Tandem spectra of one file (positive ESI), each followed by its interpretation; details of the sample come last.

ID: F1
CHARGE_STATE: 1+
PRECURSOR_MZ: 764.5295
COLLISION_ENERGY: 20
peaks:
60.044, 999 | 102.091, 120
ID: Low-mass fragments fit 102.091 C5H12NO+, 60.044 C2H6NO+. Elutes at 19.7 min.

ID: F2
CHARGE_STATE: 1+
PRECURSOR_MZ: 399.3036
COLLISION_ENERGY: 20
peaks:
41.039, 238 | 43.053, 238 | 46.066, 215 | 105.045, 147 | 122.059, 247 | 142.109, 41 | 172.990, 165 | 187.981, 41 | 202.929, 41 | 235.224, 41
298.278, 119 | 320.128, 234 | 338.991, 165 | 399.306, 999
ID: Low-mass fragments fit 122.059 C7H8NO+, 43.053 C3H7+. Elutes at 19.7 min.

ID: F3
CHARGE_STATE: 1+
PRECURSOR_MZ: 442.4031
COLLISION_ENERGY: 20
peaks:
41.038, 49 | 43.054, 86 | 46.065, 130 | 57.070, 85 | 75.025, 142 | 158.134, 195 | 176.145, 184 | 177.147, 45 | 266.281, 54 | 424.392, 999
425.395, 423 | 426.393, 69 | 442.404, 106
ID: Low-mass fragments fit 57.070 C4H9+, 46.065 C2H8N+, 43.054 C3H7+. Elutes at 19.8 min.

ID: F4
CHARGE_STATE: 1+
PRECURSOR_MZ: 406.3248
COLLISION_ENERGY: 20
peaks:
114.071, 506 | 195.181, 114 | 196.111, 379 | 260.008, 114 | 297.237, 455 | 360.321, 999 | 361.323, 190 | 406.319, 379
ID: Tentative composition C23H45NNaO3+. This ion alone may not settle the call. Elutes at 19.8 min.

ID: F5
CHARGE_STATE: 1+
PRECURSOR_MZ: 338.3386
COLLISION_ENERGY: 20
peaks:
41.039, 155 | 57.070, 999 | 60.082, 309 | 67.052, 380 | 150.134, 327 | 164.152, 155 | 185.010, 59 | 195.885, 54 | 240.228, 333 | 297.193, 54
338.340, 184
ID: Tentative composition C22H44NO+. Elutes at 19.8 min.

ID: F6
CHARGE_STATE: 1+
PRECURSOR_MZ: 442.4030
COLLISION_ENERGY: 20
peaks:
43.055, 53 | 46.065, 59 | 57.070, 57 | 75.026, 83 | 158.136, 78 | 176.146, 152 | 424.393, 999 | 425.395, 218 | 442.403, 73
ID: Losses from the precursor: H2O to 424.393. Low-mass fragments fit 57.070 C4H9+, 46.065 C2H8N+. Candidate ion formulas, none certain: C27H56NOS+ 0.41. Elutes at 19.8 min.

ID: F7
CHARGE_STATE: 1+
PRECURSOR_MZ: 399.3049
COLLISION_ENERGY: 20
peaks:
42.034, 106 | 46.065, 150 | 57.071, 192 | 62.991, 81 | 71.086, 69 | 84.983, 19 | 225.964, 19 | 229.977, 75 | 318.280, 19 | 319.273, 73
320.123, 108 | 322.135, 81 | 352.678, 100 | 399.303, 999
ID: Low-mass fragments fit 46.065 C2H8N+, 42.034 C2H4N+. Elutes at 19.8 min.

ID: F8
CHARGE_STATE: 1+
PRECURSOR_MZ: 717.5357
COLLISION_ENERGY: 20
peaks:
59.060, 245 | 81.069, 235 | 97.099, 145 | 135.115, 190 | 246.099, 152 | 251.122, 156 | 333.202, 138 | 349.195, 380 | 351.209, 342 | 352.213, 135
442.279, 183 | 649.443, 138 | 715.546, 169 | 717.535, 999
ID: Low-mass fragments fit 81.069 C6H9+, 59.060 C2H7N2+. Elutes at 19.8 min.

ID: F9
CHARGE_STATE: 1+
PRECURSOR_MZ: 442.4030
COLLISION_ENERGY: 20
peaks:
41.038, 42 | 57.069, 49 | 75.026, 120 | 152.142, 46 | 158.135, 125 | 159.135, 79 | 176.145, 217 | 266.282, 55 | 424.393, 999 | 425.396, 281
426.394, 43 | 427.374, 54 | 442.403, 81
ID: Losses from the precursor: H2O to 424.393. Candidate ion formulas, none certain: C27H56NOS+ 0.19. Elutes at 19.8 min.

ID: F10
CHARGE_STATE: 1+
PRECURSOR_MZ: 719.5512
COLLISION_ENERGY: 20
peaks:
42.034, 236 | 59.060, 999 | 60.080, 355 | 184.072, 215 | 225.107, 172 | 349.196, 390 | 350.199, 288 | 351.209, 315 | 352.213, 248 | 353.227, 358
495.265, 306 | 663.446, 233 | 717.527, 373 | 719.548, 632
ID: Low-mass fragments fit 60.080 C3H10N+, 59.060 C2H7N2+, 42.034 C2H4N+. Elutes at 19.8 min.

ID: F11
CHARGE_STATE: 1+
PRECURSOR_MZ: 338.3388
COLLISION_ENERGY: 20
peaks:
43.054, 999 = C3H7+ | 57.069, 845 = C4H9+ | 60.044, 137 = C2H6NO+ | 69.069, 290 = C5H9+ | 102.921, 77 | 153.126, 239 = C10H17O+ | 180.907, 77 | 207.210, 196 = C15H27+ | 258.889, 77 | 274.905, 77
294.215, 77 | 309.196, 77 | 321.313, 256 = C22H41O+ loss of NH3
ID: Tentative composition C22H44NO+. Estimated probability 0.77. Elutes at 19.8 min.

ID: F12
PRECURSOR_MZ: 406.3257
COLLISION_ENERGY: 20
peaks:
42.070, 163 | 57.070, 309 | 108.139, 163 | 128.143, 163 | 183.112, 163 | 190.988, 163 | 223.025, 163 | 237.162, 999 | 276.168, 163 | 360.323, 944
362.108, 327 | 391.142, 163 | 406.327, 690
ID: Tentative composition C23H45NNaO3+. This ion alone may not settle the call. Elutes at 19.8 min.

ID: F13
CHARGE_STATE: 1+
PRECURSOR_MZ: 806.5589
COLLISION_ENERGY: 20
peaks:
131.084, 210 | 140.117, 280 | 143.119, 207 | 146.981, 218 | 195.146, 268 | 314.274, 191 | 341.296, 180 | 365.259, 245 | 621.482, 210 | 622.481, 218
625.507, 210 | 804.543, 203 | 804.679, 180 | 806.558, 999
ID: Tentative composition C44H82NNaO8P+. This ion alone may not settle the call. Elutes at 19.8 min.

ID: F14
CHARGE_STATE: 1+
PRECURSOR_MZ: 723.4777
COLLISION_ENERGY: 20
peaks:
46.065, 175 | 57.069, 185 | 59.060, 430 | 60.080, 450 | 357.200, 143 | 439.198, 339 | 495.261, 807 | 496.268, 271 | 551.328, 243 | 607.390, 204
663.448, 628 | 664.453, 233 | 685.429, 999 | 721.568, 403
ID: Low-mass fragments fit 60.080 C3H10N+, 59.060 C2H7N2+, 57.069 C4H9+. Elutes at 19.8 min.

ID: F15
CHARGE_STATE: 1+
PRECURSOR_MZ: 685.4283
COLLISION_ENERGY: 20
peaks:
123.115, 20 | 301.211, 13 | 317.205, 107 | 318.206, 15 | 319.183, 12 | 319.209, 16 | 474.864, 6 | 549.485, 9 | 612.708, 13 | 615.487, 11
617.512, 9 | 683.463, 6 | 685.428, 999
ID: The ion is C42H63NaO4P+. This ion alone may not settle the call. Elutes at 19.8 min.

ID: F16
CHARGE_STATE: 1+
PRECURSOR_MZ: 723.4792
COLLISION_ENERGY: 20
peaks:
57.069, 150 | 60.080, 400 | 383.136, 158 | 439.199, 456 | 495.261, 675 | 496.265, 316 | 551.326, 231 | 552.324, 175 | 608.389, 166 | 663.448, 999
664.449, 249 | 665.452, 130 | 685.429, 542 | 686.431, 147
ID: Low-mass fragments fit 60.080 C3H10N+, 57.069 C4H9+. Elutes at 19.8 min.

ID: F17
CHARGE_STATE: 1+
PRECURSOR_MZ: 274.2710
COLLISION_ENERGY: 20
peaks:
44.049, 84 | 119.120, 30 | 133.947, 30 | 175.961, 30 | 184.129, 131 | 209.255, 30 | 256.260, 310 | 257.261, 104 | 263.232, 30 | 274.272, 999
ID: The ion is C16H36NO2+. A better scan would help confirm this. Elutes at 19.8 min.

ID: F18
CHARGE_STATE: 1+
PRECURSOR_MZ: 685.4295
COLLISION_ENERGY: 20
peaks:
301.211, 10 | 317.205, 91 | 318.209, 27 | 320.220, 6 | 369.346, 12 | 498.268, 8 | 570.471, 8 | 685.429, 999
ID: The ion is C42H63NaO4P+. This ion alone may not settle the call. Elutes at 19.8 min.

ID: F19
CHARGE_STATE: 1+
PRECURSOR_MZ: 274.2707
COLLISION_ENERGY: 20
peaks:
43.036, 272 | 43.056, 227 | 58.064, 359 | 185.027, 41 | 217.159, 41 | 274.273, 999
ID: The ion is C16H36NO2+. A better scan would help confirm this. Elutes at 19.8 min.

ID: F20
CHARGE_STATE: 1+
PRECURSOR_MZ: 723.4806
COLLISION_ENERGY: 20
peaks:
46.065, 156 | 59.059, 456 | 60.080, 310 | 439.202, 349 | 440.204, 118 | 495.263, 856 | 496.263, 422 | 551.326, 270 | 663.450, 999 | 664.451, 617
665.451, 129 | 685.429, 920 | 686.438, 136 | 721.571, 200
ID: Low-mass fragments fit 46.065 C2H8N+. Elutes at 19.8 min.

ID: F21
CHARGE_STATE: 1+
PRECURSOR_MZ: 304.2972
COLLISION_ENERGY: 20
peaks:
58.065, 418 = C3H8N+ | 92.065, 45 | 108.928, 45 | 173.043, 214 | 210.247, 144 | 212.236, 278 = C14H30N+ loss of C7H8 | 263.036, 45 | 304.297, 999 = precursor
ID: Tentatively Benzododecinium, CCCCCCCCCCCC[N+](C)(C)Cc1ccccc1 or a related isomer (C21H38N, [M]+). Likely class: Benzene and substituted derivatives. Estimated probability 0.64. Elutes at 19.8 min.
Ranked candidates for C21H38N [M]+: Benzododecinium, CCCCCCCCCCCC[N+](C)(C)Cc1ccccc1 (64%); other (36%)

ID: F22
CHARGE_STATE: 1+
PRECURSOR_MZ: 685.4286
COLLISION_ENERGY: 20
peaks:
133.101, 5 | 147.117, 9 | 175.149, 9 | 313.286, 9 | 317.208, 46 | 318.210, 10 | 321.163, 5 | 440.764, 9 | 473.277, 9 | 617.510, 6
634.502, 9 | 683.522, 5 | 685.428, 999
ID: The ion is C42H63NaO4P+. This ion alone may not settle the call. Elutes at 19.8 min.

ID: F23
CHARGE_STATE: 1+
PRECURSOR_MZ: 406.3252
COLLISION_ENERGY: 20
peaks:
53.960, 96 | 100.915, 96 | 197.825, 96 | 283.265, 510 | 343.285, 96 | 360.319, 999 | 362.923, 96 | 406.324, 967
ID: Tentative composition C23H45NNaO3+. This ion alone may not settle the call. Elutes at 19.9 min.

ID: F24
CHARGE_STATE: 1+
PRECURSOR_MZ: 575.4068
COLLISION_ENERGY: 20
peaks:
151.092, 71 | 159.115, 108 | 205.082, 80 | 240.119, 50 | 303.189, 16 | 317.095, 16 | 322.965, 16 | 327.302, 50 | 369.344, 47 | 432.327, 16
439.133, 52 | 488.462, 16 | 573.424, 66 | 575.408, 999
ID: Low-mass fragments fit 159.115 C12H15+. Elutes at 19.9 min.

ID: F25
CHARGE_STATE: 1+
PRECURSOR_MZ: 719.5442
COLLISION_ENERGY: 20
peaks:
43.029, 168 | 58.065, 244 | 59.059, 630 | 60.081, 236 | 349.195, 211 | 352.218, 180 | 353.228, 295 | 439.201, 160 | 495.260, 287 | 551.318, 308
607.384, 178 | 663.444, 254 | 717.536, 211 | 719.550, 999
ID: Low-mass fragments fit 60.081 C3H10N+, 59.059 C2H7N2+, 58.065 C3H8N+. Elutes at 19.9 min.

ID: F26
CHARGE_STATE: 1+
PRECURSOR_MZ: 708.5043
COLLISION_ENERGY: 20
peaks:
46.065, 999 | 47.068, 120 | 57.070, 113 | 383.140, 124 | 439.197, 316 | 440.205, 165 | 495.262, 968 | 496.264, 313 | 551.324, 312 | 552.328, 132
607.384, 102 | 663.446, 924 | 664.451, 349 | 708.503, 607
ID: Low-mass fragments fit 57.070 C4H9+, 46.065 C2H8N+. Elutes at 19.9 min.

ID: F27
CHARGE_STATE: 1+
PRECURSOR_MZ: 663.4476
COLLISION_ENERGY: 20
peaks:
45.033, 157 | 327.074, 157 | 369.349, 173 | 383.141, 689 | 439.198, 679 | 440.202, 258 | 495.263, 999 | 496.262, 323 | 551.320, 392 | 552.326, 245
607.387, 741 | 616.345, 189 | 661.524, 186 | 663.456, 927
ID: Losses from the precursor: C4H8 to 607.387. Low-mass fragments fit 45.033 C2H5O+. Elutes at 19.9 min.

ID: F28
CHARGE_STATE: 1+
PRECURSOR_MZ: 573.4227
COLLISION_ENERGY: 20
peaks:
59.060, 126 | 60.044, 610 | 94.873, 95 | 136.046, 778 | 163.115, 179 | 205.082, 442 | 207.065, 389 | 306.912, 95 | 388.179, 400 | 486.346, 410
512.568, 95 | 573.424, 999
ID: Low-mass fragments fit 60.044 C2H6NO+, 59.060 C2H7N2+. Elutes at 19.9 min.

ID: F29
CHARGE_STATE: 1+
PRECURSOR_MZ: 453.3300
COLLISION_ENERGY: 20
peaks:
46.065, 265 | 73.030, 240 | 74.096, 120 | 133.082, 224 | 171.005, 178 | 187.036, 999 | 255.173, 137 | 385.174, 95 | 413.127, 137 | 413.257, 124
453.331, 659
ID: Low-mass fragments fit 74.096 C4H12N+, 46.065 C2H8N+. Elutes at 19.9 min.

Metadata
Source: Homo sapiens
MS platform: Bruker TIMS tof MS
Extract: FASP residue (concentrate)
Material: urine
This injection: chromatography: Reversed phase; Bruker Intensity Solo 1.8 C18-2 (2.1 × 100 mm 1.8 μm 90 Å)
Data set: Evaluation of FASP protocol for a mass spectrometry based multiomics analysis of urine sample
